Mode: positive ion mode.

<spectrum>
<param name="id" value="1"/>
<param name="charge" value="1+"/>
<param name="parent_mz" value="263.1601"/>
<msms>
<peak m_z="86.0614" ab="5"/>
<peak m_z="87.0446" ab="14" ion="C4H7O2+ (loss of C7H16N2O3)"/>
<peak m_z="158.0812" ab="100" ion="C7H12NO3+ (loss of C4H11NO2)"/>
<peak m_z="159.0846" ab="9"/>
<peak m_z="172.0970" ab="19" ion="C8H14NO3+ (loss of C3H9NO2)"/>
<peak m_z="218.1059" ab="4"/>
</msms>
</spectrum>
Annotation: Tentative composition C11H23N2O5+. Retention time: 1.9 min.
Possible structures (probability): NCCOCCOCCNC(=O)CCCC(=O)O as [M+H]+ (6%) | 2-(butanoylamino)-5-ethoxy-5-oxopentanoic acid, CCCC(=O)NC(CCC(=O)OCC)C(=O)O as [M+NH4]+ (6%) | none of these (88%)

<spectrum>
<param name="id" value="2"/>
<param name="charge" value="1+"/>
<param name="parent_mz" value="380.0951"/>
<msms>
<peak m_z="85.0297" ab="1"/>
<peak m_z="109.0297" ab="1"/>
<peak m_z="127.0404" ab="1"/>
<peak m_z="147.0459" ab="1"/>
<peak m_z="185.0418" ab="6" ion="C6H10NaO5+ (loss of C9H9NO4)"/>
<peak m_z="200.0324" ab="2" ion="C9H7NNaO3+ (loss of C6H12O6)"/>
<peak m_z="218.0422" ab="16" ion="C9H9NNaO4+ (loss of C6H10O5)"/>
<peak m_z="219.0458" ab="2"/>
<peak m_z="243.1162" ab="1"/>
<peak m_z="271.1074" ab="3"/>
<peak m_z="299.1076" ab="1"/>
<peak m_z="301.1220" ab="1"/>
<peak m_z="317.1186" ab="1"/>
<peak m_z="380.0948" ab="100" ion="C15H19NNaO9+ (precursor)"/>
</msms>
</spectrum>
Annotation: C15H19NNaO9+; most likely C15H19NO9 as [M+Na]+. No structure assigned. This scan alone may not settle the call. Retention time: 1.9 min.

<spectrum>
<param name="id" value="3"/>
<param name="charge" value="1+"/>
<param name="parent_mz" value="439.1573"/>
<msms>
<peak m_z="147.0454" ab="5"/>
<peak m_z="163.0403" ab="5"/>
<peak m_z="177.0571" ab="4"/>
<peak m_z="203.0526" ab="28" ion="C6H12NaO6+"/>
<peak m_z="204.0589" ab="3"/>
<peak m_z="371.0864" ab="3"/>
<peak m_z="421.1468" ab="100" ion="C19H26NaO9+ (loss of H2O)"/>
<peak m_z="422.1489" ab="22"/>
<peak m_z="423.1660" ab="3"/>
</msms>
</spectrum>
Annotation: C19H28NaO10+; most likely C19H28O10 as [M+Na]+. No structure assigned. This scan alone may not settle the call. Retention time: 1.9 min.

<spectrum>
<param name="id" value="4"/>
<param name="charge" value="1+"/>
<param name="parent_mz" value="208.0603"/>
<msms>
<peak m_z="95.0860" ab="18"/>
<peak m_z="107.0859" ab="15"/>
<peak m_z="121.1013" ab="12"/>
<peak m_z="125.0962" ab="41"/>
<peak m_z="131.0856" ab="15"/>
<peak m_z="137.0471" ab="31" ion="C7H7NO2+•"/>
<peak m_z="149.0961" ab="47"/>
<peak m_z="151.1117" ab="18"/>
<peak m_z="163.0262" ab="18" ion="C8H5NO3+•"/>
<peak m_z="165.0420" ab="21" ion="C8H7NO3+•"/>
<peak m_z="168.0290" ab="12" ion="C7H6NO4+ (loss of C3H4)"/>
<peak m_z="178.0498" ab="60" ion="C9H8NO3+ (loss of CH2O)"/>
<peak m_z="180.0654" ab="100" ion="C9H10NO3+ (loss of CO)"/>
<peak m_z="181.0689" ab="13"/>
<peak m_z="183.0526" ab="16" ion="C8H9NO4+•"/>
<peak m_z="191.1429" ab="21"/>
<peak m_z="193.0369" ab="36" ion="C9H7NO4+•"/>
<peak m_z="208.0603" ab="55" ion="C10H10NO4+ (precursor)"/>
</msms>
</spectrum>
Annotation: C10H10NO4+; most likely C10H9NO4 as [M+H]+. No structure assigned. Retention time: 2.0 min.

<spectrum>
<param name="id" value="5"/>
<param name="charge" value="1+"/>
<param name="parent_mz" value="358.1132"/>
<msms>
<peak m_z="150.0550" ab="20" ion="C8H8NO2+"/>
<peak m_z="178.0498" ab="100" ion="C9H8NO3+ (loss of C6H12O6)"/>
<peak m_z="179.0532" ab="11"/>
<peak m_z="196.0603" ab="7" ion="C9H10NO4+ (loss of C6H10O5)"/>
</msms>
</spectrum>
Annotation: Likely HMBOA + O-Hex, COc1ccc2c(c1)OC(OC1OC(CO)C(O)C(O)C1O)C(=O)N2 or a close isomer (C15H19NO9, [M+H]+). Retention time: 2.0 min.
Possible structures for C15H19NO9 [M+H]+ (probability): HMBOA + O-Hex, COc1ccc2c(c1)OC(OC1OC(CO)C(O)C(O)C1O)C(=O)N2 (75%) | COc1ccc2c(c1)OC(C1OC(CO)C(O)C(O)C1O)C(=O)N2O (3%) | none of these (22%)

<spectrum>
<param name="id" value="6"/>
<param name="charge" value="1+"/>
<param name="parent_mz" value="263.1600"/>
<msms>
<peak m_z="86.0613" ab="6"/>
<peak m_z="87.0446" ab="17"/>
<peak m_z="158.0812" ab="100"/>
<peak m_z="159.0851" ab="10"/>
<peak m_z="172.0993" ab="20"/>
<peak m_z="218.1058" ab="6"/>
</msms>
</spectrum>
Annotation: Tentative formulas, best first: C11H23N2O5+ (score 0.33, explains 41%). Low-mass fragments fit 87.0446 C4H7O2+. Retention time: 2.0 min.

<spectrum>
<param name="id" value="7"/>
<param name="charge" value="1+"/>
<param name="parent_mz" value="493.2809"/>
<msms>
<peak m_z="84.0814" ab="6" ion="C5H10N+"/>
<peak m_z="98.0968" ab="14" ion="C6H12N+"/>
<peak m_z="100.0761" ab="10" ion="C5H10NO+"/>
<peak m_z="112.1124" ab="7" ion="C7H14N+"/>
<peak m_z="119.0493" ab="6" ion="C8H7O+"/>
<peak m_z="120.0573" ab="5" ion="C8H8O+•"/>
<peak m_z="129.1386" ab="5" ion="C7H17N2+"/>
<peak m_z="155.1179" ab="17" ion="C8H15N2O+"/>
<peak m_z="169.1336" ab="5" ion="C9H17N2O+"/>
<peak m_z="214.1913" ab="8" ion="C11H24N3O+"/>
<peak m_z="229.2023" ab="9" ion="C11H25N4O+"/>
<peak m_z="251.0700" ab="18" ion="C16H11O3+"/>
<peak m_z="265.0857" ab="26" ion="C17H13O3+"/>
<peak m_z="266.0893" ab="6"/>
<peak m_z="322.1434" ab="6" ion="C20H20NO3+ (loss of C8H17N3O)"/>
<peak m_z="348.1287" ab="6"/>
<peak m_z="476.2559" ab="5" ion="C28H34N3O4+ (loss of NH3)"/>
<peak m_z="493.2807" ab="100" ion="C28H37N4O4+ (precursor)"/>
</msms>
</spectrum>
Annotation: Tentatively O=C1C2c3cc(ccc3OC2c2ccc(O)cc2)C2CC(O)=NCCCN1CCCCNCCCN2 or a related isomer (C28H36N4O4, [M+H]+). Retention time: 2.0 min.
Possible structures for C28H36N4O4 [M+H]+ (probability): O=C1C2c3cc(ccc3OC2c2ccc(O)cc2)C2CC(O)=NCCCN1CCCCNCCCN2 (35%) | O=C1CC2NCCCNCCCCN(CCCN1)C(=O)C=Cc1ccc(O)c(c1)Oc1ccc2cc1 (12%) | O=C1CC2NCCCNCCCCN(CCCN1)C(=O)C1c3c(cccc32)OC1c1ccc(O)cc1 (11%) | O=C1CC2NCCCCNCCCN(CCCN1)C(=O)C1c3cc2ccc3OC1c1ccc(O)cc1 (6%) | none of these (36%)

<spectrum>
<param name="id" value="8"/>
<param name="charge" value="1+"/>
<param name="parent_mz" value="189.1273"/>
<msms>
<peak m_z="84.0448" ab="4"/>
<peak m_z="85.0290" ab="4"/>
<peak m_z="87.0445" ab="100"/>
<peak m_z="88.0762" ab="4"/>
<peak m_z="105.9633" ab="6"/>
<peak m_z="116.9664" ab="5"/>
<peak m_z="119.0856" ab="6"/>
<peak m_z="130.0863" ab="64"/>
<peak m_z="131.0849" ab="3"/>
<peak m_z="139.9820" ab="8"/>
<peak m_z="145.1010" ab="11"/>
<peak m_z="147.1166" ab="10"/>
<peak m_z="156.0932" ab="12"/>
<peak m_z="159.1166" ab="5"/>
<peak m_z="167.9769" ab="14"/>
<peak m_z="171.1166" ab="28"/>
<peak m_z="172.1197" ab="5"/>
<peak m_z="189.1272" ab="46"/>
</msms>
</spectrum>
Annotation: The ion is C13H17O+. This scan alone may not settle the call. Much of the strong signal is not assigned to this ion. Retention time: 2.1 min.

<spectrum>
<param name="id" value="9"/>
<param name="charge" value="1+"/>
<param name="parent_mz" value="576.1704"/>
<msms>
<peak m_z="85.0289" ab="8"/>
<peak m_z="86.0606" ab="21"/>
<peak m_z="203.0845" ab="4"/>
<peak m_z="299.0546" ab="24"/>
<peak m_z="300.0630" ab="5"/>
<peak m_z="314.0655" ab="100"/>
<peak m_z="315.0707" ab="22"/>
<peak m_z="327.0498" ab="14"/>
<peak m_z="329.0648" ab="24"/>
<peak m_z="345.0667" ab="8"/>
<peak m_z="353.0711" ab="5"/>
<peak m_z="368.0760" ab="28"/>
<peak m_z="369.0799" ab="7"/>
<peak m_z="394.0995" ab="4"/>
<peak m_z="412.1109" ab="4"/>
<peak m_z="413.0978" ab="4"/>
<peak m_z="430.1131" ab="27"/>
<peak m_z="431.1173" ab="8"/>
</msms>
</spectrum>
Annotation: Mass differences fit C6H10O4 to 430.1131. Low-mass fragments fit 86.0606 C4H8NO+, 85.0289 C4H5O2+. Retention time: 2.1 min.

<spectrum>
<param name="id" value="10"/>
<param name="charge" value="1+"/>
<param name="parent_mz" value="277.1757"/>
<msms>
<peak m_z="87.0446" ab="55" ion="C4H7O2+ (loss of C8H18N2O3)"/>
<peak m_z="172.0967" ab="100" ion="C8H14NO3+ (loss of C4H11NO2)"/>
<peak m_z="173.1004" ab="10"/>
</msms>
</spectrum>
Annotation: Tentative composition C12H25N2O5+. Retention time: 2.1 min.

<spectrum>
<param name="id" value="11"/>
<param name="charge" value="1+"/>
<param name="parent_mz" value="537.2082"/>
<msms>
<peak m_z="148.0413" ab="14"/>
<peak m_z="166.0503" ab="10" ion="C8H8NO3+"/>
<peak m_z="166.0886" ab="19"/>
<peak m_z="172.0391" ab="13" ion="C10H6NO2+"/>
<peak m_z="190.0527" ab="6"/>
<peak m_z="204.0654" ab="100" ion="C11H10NO3+"/>
<peak m_z="205.0690" ab="15"/>
<peak m_z="273.1235" ab="10" ion="C15H17N2O3+"/>
<peak m_z="283.1068" ab="10" ion="C13H17NO6+•"/>
<peak m_z="287.0551" ab="36" ion="C15H11O6+"/>
<peak m_z="288.0582" ab="45"/>
<peak m_z="289.0602" ab="24" ion="C17H9N2O3+"/>
<peak m_z="301.1180" ab="69" ion="C16H17N2O4+"/>
<peak m_z="302.1211" ab="13"/>
<peak m_z="319.1338" ab="7"/>
<peak m_z="343.1283" ab="34" ion="C18H19N2O5+ (loss of C7H14O6)"/>
<peak m_z="344.1314" ab="10"/>
<peak m_z="357.1450" ab="11" ion="C19H21N2O5+ (loss of C6H12O6)"/>
</msms>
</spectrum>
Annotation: Tentative composition C25H33N2O11+. This scan alone may not settle the call. Retention time: 2.1 min.

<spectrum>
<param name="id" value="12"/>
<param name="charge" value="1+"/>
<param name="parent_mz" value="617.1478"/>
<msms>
<peak m_z="177.0572" ab="13"/>
<peak m_z="270.0314" ab="5"/>
<peak m_z="308.1440" ab="3"/>
<peak m_z="321.0412" ab="4"/>
<peak m_z="351.0515" ab="3" ion="C19H11O7+"/>
<peak m_z="381.0645" ab="4" ion="C11H18NaO13+"/>
<peak m_z="435.0710" ab="3" ion="C21H16NaO9+ (loss of C6H14O6)"/>
<peak m_z="437.0854" ab="18" ion="C21H18NaO9+ (loss of C6H12O6)"/>
<peak m_z="438.0935" ab="3"/>
<peak m_z="453.0781" ab="38"/>
<peak m_z="454.0884" ab="5" ion="C21H19NaO10+•"/>
<peak m_z="455.0923" ab="16"/>
<peak m_z="471.0902" ab="43" ion="C21H20NaO11+ (loss of C6H10O4)"/>
<peak m_z="472.1005" ab="9"/>
<peak m_z="479.1028" ab="3"/>
<peak m_z="599.1484" ab="13"/>
<peak m_z="600.1461" ab="4"/>
<peak m_z="617.1472" ab="100" ion="C27H30NaO15+ (precursor)"/>
</msms>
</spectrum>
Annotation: Likely 2''-O-rhamnosylisoorietin, CC1OC(OC2C(c3c(O)cc4oc(-c5ccc(O)c(O)c5)cc(=O)c4c3O)OC(CO)C(O)C2O)C(O)C(O)C1O or a close isomer (C27H30O15, [M+Na]+). Retention time: 2.1 min.

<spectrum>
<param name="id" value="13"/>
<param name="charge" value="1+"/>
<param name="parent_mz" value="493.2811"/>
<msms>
<peak m_z="98.0968" ab="10" ion="C6H12N+"/>
<peak m_z="100.0761" ab="7" ion="C5H10NO+"/>
<peak m_z="112.1123" ab="6" ion="C7H14N+"/>
<peak m_z="119.0493" ab="11" ion="C8H7O+"/>
<peak m_z="120.0575" ab="7" ion="C8H8O+•"/>
<peak m_z="129.1387" ab="5" ion="C7H17N2+"/>
<peak m_z="155.1178" ab="24" ion="C8H15N2O+"/>
<peak m_z="212.1757" ab="4" ion="C11H22N3O+"/>
<peak m_z="214.1914" ab="6" ion="C11H24N3O+"/>
<peak m_z="229.2022" ab="12" ion="C11H25N4O+"/>
<peak m_z="251.0700" ab="16" ion="C16H11O3+"/>
<peak m_z="265.0857" ab="39" ion="C17H13O3+"/>
<peak m_z="266.0891" ab="8"/>
<peak m_z="322.1433" ab="5"/>
<peak m_z="450.2387" ab="6" ion="C26H32N3O4+ (loss of C2H5N)"/>
<peak m_z="464.2537" ab="9" ion="C27H34N3O4+ (loss of CH3N)"/>
<peak m_z="476.2546" ab="5" ion="C28H34N3O4+ (loss of NH3)"/>
<peak m_z="493.2806" ab="100" ion="C28H37N4O4+ (precursor)"/>
</msms>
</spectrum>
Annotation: Tentatively O=C1C2c3cc(ccc3OC2c2ccc(O)cc2)C2CC(O)=NCCCN1CCCCNCCCN2 or a related isomer (C28H36N4O4, [M+H]+). Class: 2-arylbenzofuran flavonoids. Retention time: 2.1 min.
Possible structures for C28H36N4O4 [M+H]+ (probability): O=C1C2c3cc(ccc3OC2c2ccc(O)cc2)C2CC(O)=NCCCN1CCCCNCCCN2 (35%) | O=C1CC2NCCCNCCCCN(CCCN1)C(=O)C=Cc1ccc(O)c(c1)Oc1ccc2cc1 (12%) | O=C1CC2NCCCNCCCCN(CCCN1)C(=O)C1c3c(cccc32)OC1c1ccc(O)cc1 (11%) | O=C1CC2NCCCCNCCCN(CCCN1)C(=O)C1c3cc2ccc3OC1c1ccc(O)cc1 (6%) | none of these (36%)

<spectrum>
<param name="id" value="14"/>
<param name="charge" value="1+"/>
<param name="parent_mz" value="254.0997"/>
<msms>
<peak m_z="86.0606" ab="3"/>
<peak m_z="87.0446" ab="54" ion="C4H7O2+ (loss of C6H10NNaO3)"/>
<peak m_z="88.0480" ab="3"/>
<peak m_z="172.0968" ab="100" ion="C8H14NO3+ (loss of C2H3NaO2)"/>
<peak m_z="173.1004" ab="10"/>
<peak m_z="194.0784" ab="6" ion="C8H13NNaO3+ (loss of C2H4O2)"/>
<peak m_z="254.0995" ab="14" ion="C10H17NNaO5+ (precursor)"/>
</msms>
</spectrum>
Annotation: Tentatively 2-[acetyl(2-acetyloxyethyl)amino]ethyl acetate, CC(=O)OCCN(CCOC(C)=O)C(C)=O (C10H17NO5, [M+Na]+). Class: Carboxylic acids and derivatives. Retention time: 2.2 min.
Possible structures for C10H17NO5 [M+Na]+ (probability): 2-[acetyl(2-acetyloxyethyl)amino]ethyl acetate, CC(=O)OCCN(CCOC(C)=O)C(C)=O (65%) | none of these (35%)

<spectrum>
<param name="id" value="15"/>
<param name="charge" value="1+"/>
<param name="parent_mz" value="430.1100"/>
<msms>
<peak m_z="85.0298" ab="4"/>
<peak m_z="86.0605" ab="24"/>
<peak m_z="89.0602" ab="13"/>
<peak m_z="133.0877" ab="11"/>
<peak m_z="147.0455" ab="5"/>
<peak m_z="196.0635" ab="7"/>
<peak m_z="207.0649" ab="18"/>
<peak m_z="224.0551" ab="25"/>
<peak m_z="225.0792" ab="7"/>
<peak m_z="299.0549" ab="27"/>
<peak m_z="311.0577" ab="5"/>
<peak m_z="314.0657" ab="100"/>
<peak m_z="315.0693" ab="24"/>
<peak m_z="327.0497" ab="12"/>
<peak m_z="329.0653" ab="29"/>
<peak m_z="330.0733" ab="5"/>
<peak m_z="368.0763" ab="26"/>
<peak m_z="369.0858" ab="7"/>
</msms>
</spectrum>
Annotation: Low-mass fragments fit 89.0602 C4H9O2+, 86.0605 C4H8NO+. Retention time: 2.2 min.

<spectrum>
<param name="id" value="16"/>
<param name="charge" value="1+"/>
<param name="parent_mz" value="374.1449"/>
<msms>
<peak m_z="81.0348" ab="15"/>
<peak m_z="85.0289" ab="75" ion="C4H5O2+"/>
<peak m_z="87.0090" ab="11"/>
<peak m_z="91.0547" ab="100" ion="C7H7+"/>
<peak m_z="97.0289" ab="37" ion="C5H5O2+"/>
<peak m_z="99.0444" ab="18" ion="C5H7O2+"/>
<peak m_z="105.0186" ab="46" ion="C3H5O4+"/>
<peak m_z="105.0350" ab="13"/>
<peak m_z="109.0300" ab="21"/>
<peak m_z="127.0391" ab="83" ion="C6H7O3+"/>
<peak m_z="145.0496" ab="38" ion="C6H9O4+"/>
<peak m_z="159.0287" ab="19" ion="C6H7O5+"/>
<peak m_z="163.0391" ab="19" ion="C9H7O3+"/>
<peak m_z="166.0499" ab="12" ion="C8H8NO3+"/>
<peak m_z="177.1634" ab="22" ion="C13H21+ (loss of C3H3NO9)"/>
<peak m_z="178.0524" ab="33"/>
<peak m_z="231.0501" ab="25" ion="C9H11O7+ (loss of C7H13NO2)"/>
<peak m_z="301.1239" ab="10"/>
</msms>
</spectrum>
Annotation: Tentatively O=C(O)CC(=O)OCC1OC(OCc2ccccc2)C(O)C(O)C1O or a related isomer (C16H20O9, [M+NH4]+). Retention time: 2.2 min.
Possible structures for C16H20O9 [M+NH4]+ (probability): O=C(O)CC(=O)OCC1OC(OCc2ccccc2)C(O)C(O)C1O (53%) | none of these (47%)

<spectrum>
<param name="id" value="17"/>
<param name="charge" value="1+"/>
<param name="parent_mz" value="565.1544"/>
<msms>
<peak m_z="295.0598" ab="52" ion="C17H11O5+"/>
<peak m_z="299.0543" ab="37"/>
<peak m_z="307.0655" ab="34" ion="C11H15O10+"/>
<peak m_z="313.0699" ab="55" ion="C17H13O6+"/>
<peak m_z="325.0698" ab="64"/>
<peak m_z="329.0715" ab="39" ion="C10H17O12+"/>
<peak m_z="337.0704" ab="46" ion="C19H13O6+"/>
<peak m_z="341.0653" ab="95" ion="C18H13O7+"/>
<peak m_z="349.0700" ab="53"/>
<peak m_z="359.0756" ab="100" ion="C18H15O8+"/>
<peak m_z="379.0805" ab="96"/>
<peak m_z="391.0808" ab="44"/>
<peak m_z="397.0915" ab="37" ion="C21H17O8+ (loss of C5H12O6)"/>
<peak m_z="403.0760" ab="62"/>
<peak m_z="409.0912" ab="61"/>
<peak m_z="427.1019" ab="57" ion="C22H19O9+ (loss of C4H10O5)"/>
<peak m_z="481.1143" ab="29" ion="C25H21O10+ (loss of CH8O4)"/>
<peak m_z="511.1229" ab="37" ion="C26H23O11+ (loss of 3 H2O)"/>
</msms>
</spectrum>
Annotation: Likely Isoschaftoside, O=c1cc(-c2ccc(O)cc2)oc2c(C3OC(CO)C(O)C(O)C3O)c(O)c(C3OCC(O)C(O)C3O)c(O)c12 or a close isomer (C26H28O14, [M+H]+). Class: Flavonoids. Retention time: 2.2 min.
Possible structures for C26H28O14 [M+H]+ (probability): Schaftoside, O=c1cc(-c2ccc(O)cc2)oc2c(C3OCC(O)C(O)C3O)c(O)c(C3OC(CO)C(O)C(O)C3O)c(O)c12 (8%) | CC1OC(c2c(O)c(C3OCC(O)C(O)C3O)c3oc(-c4ccc(O)c(O)c4)cc(=O)c3c2O)C(O)C(O)C1O (8%) | Isoschaftoside, O=c1cc(-c2ccc(O)cc2)oc2c(C3OC(CO)C(O)C(O)C3O)c(O)c(C3OCC(O)C(O)C3O)c(O)c12 (7%) | CC1OC(c2c(O)c(C3OCC(O)C(O)C3O)c(O)c3c(=O)cc(-c4ccc(O)c(O)c4)oc23)C(O)C(O)C1O (6%) | CC(O)C(O)C(O)C(=O)c1c(O)c(C2OC(CO)C(O)C(O)C2O)c(O)c2c(=O)cc(-c3ccc(O)cc3)oc12 (4%) | none of these (67%)

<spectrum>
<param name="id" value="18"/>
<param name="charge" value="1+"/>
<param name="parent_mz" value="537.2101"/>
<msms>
<peak m_z="148.0392" ab="12" ion="C8H6NO2+"/>
<peak m_z="166.0523" ab="6"/>
<peak m_z="166.0864" ab="21" ion="C9H12NO2+"/>
<peak m_z="172.0392" ab="12" ion="C10H6NO2+"/>
<peak m_z="204.0654" ab="100" ion="C11H10NO3+"/>
<peak m_z="205.0688" ab="13"/>
<peak m_z="255.1122" ab="7" ion="C15H15N2O2+"/>
<peak m_z="273.1275" ab="11" ion="C20H17O+"/>
<peak m_z="283.1077" ab="11" ion="C16H15N2O3+"/>
<peak m_z="287.0547" ab="49" ion="C15H11O6+"/>
<peak m_z="288.0581" ab="55"/>
<peak m_z="289.0603" ab="37" ion="C17H9N2O3+"/>
<peak m_z="301.1179" ab="75" ion="C16H17N2O4+"/>
<peak m_z="302.1205" ab="17"/>
<peak m_z="319.1343" ab="8" ion="C9H23N2O10+"/>
<peak m_z="343.1284" ab="35" ion="C18H19N2O5+ (loss of C7H14O6)"/>
<peak m_z="344.1311" ab="10"/>
<peak m_z="357.1436" ab="10" ion="C16H23NO8+•"/>
</msms>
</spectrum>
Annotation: Tentative composition C25H33N2O11+. This scan alone may not settle the call. Retention time: 2.2 min.

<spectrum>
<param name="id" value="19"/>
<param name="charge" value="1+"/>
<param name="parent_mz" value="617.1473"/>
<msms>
<peak m_z="85.0296" ab="3" ion="C4H5O2+"/>
<peak m_z="209.0825" ab="3"/>
<peak m_z="257.0478" ab="3"/>
<peak m_z="321.0423" ab="6" ion="C9H14NaO11+"/>
<peak m_z="351.0539" ab="7" ion="C10H16NaO12+"/>
<peak m_z="365.0684" ab="3" ion="C11H18NaO12+"/>
<peak m_z="381.0654" ab="7"/>
<peak m_z="435.0777" ab="6" ion="C16H19O14+ (loss of C11H11NaO)"/>
<peak m_z="437.0842" ab="32" ion="C21H18NaO9+ (loss of C6H12O6)"/>
<peak m_z="438.0957" ab="8"/>
<peak m_z="453.0800" ab="30" ion="C21H18NaO10+ (loss of C6H12O5)"/>
<peak m_z="454.0913" ab="8"/>
<peak m_z="455.0949" ab="30" ion="C21H20NaO10+ (loss of C6H10O5)"/>
<peak m_z="456.1074" ab="10"/>
<peak m_z="471.0906" ab="34" ion="C21H20NaO11+ (loss of C6H10O4)"/>
<peak m_z="472.0949" ab="9"/>
<peak m_z="599.1499" ab="6"/>
<peak m_z="617.1478" ab="100" ion="C27H30NaO15+ (precursor)"/>
</msms>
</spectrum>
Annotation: Likely 2''-O-rhamnosylisoorietin, CC1OC(OC2C(c3c(O)cc4oc(-c5ccc(O)c(O)c5)cc(=O)c4c3O)OC(CO)C(O)C2O)C(O)C(O)C1O or a close isomer (C27H30O15, [M+Na]+). Retention time: 2.2 min.

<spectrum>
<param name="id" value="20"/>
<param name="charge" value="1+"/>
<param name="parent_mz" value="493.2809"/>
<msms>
<peak m_z="98.0969" ab="9" ion="C6H12N+"/>
<peak m_z="100.0761" ab="6" ion="C5H10NO+"/>
<peak m_z="112.1123" ab="6" ion="C7H14N+"/>
<peak m_z="119.0494" ab="11" ion="C8H7O+"/>
<peak m_z="120.0576" ab="7" ion="C8H8O+•"/>
<peak m_z="129.1387" ab="5" ion="C7H17N2+"/>
<peak m_z="155.1178" ab="22" ion="C8H15N2O+"/>
<peak m_z="212.1757" ab="4" ion="C11H22N3O+"/>
<peak m_z="214.1913" ab="6" ion="C11H24N3O+"/>
<peak m_z="229.2022" ab="13" ion="C11H25N4O+"/>
<peak m_z="251.0700" ab="16" ion="C16H11O3+"/>
<peak m_z="265.0857" ab="39" ion="C17H13O3+"/>
<peak m_z="266.0890" ab="8"/>
<peak m_z="322.1432" ab="5"/>
<peak m_z="450.2381" ab="5" ion="C26H32N3O4+ (loss of C2H5N)"/>
<peak m_z="464.2544" ab="9" ion="C27H34N3O4+ (loss of CH3N)"/>
<peak m_z="476.2545" ab="5" ion="C28H34N3O4+ (loss of NH3)"/>
<peak m_z="493.2806" ab="100" ion="C28H37N4O4+ (precursor)"/>
</msms>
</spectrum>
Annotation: Tentatively O=C1C2c3cc(ccc3OC2c2ccc(O)cc2)C2CC(O)=NCCCN1CCCCNCCCN2 or a related isomer (C28H36N4O4, [M+H]+). Class: 2-arylbenzofuran flavonoids. Retention time: 2.2 min.
Possible structures for C28H36N4O4 [M+H]+ (probability): O=C1C2c3cc(ccc3OC2c2ccc(O)cc2)C2CC(O)=NCCCN1CCCCNCCCN2 (35%) | O=C1CC2NCCCNCCCCN(CCCN1)C(=O)C=Cc1ccc(O)c(c1)Oc1ccc2cc1 (12%) | O=C1CC2NCCCNCCCCN(CCCN1)C(=O)C1c3c(cccc32)OC1c1ccc(O)cc1 (11%) | O=C1CC2NCCCCNCCCN(CCCN1)C(=O)C1c3cc2ccc3OC1c1ccc(O)cc1 (6%) | none of these (36%)

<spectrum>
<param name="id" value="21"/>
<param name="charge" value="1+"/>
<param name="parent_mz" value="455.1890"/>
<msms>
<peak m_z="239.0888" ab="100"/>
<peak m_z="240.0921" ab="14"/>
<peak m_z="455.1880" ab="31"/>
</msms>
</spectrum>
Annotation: Likely metal adduct ion. Retention time: 2.2 min.

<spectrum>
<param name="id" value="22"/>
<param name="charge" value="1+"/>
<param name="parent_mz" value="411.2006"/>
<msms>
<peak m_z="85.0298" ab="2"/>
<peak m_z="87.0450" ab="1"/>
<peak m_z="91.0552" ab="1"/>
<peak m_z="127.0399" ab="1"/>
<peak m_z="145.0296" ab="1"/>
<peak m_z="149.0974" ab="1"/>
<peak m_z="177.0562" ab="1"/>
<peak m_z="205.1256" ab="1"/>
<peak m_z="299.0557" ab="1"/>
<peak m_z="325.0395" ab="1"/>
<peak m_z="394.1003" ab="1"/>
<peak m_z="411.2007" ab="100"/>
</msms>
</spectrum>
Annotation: The ion is C19H32NaO8+. Another ion of the same compound would help confirm this. Retention time: 2.2 min.

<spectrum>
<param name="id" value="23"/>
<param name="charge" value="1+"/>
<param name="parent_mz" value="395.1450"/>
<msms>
<peak m_z="145.0283" ab="23" ion="C9H5O2+"/>
<peak m_z="177.0546" ab="65" ion="C10H9O3+"/>
<peak m_z="207.0654" ab="9" ion="C11H11O4+ (loss of C7H12N2O4)"/>
<peak m_z="229.1005" ab="14"/>
<peak m_z="243.1165" ab="18"/>
<peak m_z="245.0923" ab="13" ion="C13H13N2O3+ (loss of C5H10O5)"/>
<peak m_z="257.0919" ab="21" ion="C14H13N2O3+ (loss of C4H10O5)"/>
<peak m_z="271.1076" ab="100" ion="C15H15N2O3+ (loss of C3H8O5)"/>
<peak m_z="272.1107" ab="19"/>
<peak m_z="285.0863" ab="10" ion="C15H13N2O4+ (loss of C3H10O4)"/>
<peak m_z="287.1030" ab="14" ion="C15H15N2O4+ (loss of C3H8O4)"/>
<peak m_z="299.1020" ab="38" ion="C16H15N2O4+ (loss of C2H8O4)"/>
<peak m_z="315.0973" ab="11" ion="C16H15N2O5+ (loss of C2H8O3)"/>
<peak m_z="317.1131" ab="43" ion="C16H17N2O5+ (loss of C2H6O3)"/>
<peak m_z="318.1217" ab="9"/>
<peak m_z="327.1020" ab="14"/>
<peak m_z="345.1076" ab="29" ion="C17H17N2O6+ (loss of CH6O2)"/>
<peak m_z="363.1188" ab="29" ion="C17H19N2O7+ (loss of CH4O)"/>
</msms>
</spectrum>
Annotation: C18H23N2O8+; most likely C18H22N2O8 as [M+H]+. No structure assigned. Retention time: 2.3 min.

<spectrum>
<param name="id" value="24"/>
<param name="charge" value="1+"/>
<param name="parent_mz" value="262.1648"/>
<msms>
<peak m_z="81.0712" ab="27"/>
<peak m_z="84.0818" ab="7" ion="C5H10N+ (loss of C7H14O5)"/>
<peak m_z="85.0660" ab="6"/>
<peak m_z="86.0613" ab="7"/>
<peak m_z="87.0455" ab="28"/>
<peak m_z="102.0928" ab="28"/>
<peak m_z="123.1169" ab="40" ion="C9H15+ (loss of C3H9NO5)"/>
<peak m_z="143.0946" ab="40"/>
<peak m_z="145.0507" ab="14" ion="C6H9O4+ (loss of C6H15NO)"/>
<peak m_z="155.0712" ab="9"/>
<peak m_z="158.0812" ab="100" ion="C7H12NO3+ (loss of C5H12O2)"/>
<peak m_z="159.0862" ab="7"/>
<peak m_z="172.0994" ab="28"/>
<peak m_z="173.0829" ab="10"/>
<peak m_z="184.1353" ab="8"/>
<peak m_z="193.1407" ab="15"/>
<peak m_z="202.1069" ab="35" ion="C9H16NO4+ (loss of C3H8O)"/>
<peak m_z="262.1679" ab="7" ion="C12H24NO5+ (precursor)"/>
</msms>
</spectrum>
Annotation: Tentative composition C12H24NO5+. Retention time: 2.3 min.

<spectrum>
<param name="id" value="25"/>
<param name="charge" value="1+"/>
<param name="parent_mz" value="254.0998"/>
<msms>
<peak m_z="87.0446" ab="59" ion="C4H7O2+ (loss of C6H10NNaO3)"/>
<peak m_z="88.0479" ab="5"/>
<peak m_z="101.0602" ab="18" ion="C5H9O2+ (loss of C5H8NNaO3)"/>
<peak m_z="158.0810" ab="4" ion="C7H12NO3+ (loss of C3H5NaO2)"/>
<peak m_z="158.9987" ab="5"/>
<peak m_z="172.0968" ab="100" ion="C8H14NO3+ (loss of C2H3NaO2)"/>
<peak m_z="173.1002" ab="11"/>
<peak m_z="177.0099" ab="5"/>
<peak m_z="178.0526" ab="4"/>
<peak m_z="186.1125" ab="31" ion="C9H16NO3+ (loss of CHNaO2)"/>
<peak m_z="187.1184" ab="3"/>
<peak m_z="194.0791" ab="7" ion="C8H13NNaO3+ (loss of C2H4O2)"/>
<peak m_z="223.0949" ab="9"/>
<peak m_z="254.0996" ab="19" ion="C10H17NNaO5+ (precursor)"/>
</msms>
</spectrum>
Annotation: Tentatively 2-[acetyl(2-acetyloxyethyl)amino]ethyl acetate, CC(=O)OCCN(CCOC(C)=O)C(C)=O (C10H17NO5, [M+Na]+). Class: Carboxylic acids and derivatives. Retention time: 2.3 min.
Possible structures for C10H17NO5 [M+Na]+ (probability): 2-[acetyl(2-acetyloxyethyl)amino]ethyl acetate, CC(=O)OCCN(CCOC(C)=O)C(C)=O (63%) | none of these (37%)

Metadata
Sample origin: Zea mays
Mass spectrometer: Q-Exactive
Health: healthy
Method: Q-Exactive LC-MS/MS
Title: 3D-Maize I
Repository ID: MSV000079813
